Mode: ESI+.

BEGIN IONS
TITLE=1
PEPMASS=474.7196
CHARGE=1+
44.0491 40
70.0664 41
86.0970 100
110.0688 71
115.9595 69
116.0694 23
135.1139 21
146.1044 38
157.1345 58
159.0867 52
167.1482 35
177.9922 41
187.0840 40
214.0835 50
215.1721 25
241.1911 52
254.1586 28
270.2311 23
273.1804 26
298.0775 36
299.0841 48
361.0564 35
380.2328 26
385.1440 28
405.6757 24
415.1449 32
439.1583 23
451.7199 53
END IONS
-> Fragments with one fitting formula: 157.1345 C8H17N2O+, 116.0694 C5H10NO2+, 86.0970 C5H12N+, 44.0491 C2H6N+. Possible markers: 86.0970 (leucine or isoleucine immonium).

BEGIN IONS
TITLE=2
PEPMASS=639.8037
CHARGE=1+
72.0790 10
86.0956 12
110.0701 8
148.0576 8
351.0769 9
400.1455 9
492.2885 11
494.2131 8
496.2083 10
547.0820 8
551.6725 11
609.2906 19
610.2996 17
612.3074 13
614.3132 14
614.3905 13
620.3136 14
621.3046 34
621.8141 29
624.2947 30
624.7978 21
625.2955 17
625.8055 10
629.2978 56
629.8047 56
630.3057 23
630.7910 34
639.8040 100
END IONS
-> Fragments with one fitting formula: 86.0956 C5H12N+. Possible markers: 86.0956 (leucine or isoleucine immonium).

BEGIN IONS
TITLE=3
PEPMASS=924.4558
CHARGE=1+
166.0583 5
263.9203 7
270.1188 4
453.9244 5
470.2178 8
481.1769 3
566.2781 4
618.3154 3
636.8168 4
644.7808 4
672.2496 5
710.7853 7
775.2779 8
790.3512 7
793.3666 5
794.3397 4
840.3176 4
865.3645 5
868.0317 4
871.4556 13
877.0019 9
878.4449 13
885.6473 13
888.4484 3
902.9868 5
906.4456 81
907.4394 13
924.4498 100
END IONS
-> Losses from the precursor: H2O to 906.4456, CH2O2 to 878.4449.

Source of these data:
Species: Homo sapiens
Instrument: 6545 Q-TOF LC/MS
Dataset: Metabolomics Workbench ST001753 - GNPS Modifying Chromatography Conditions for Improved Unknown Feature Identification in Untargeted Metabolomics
Tags: GNPS
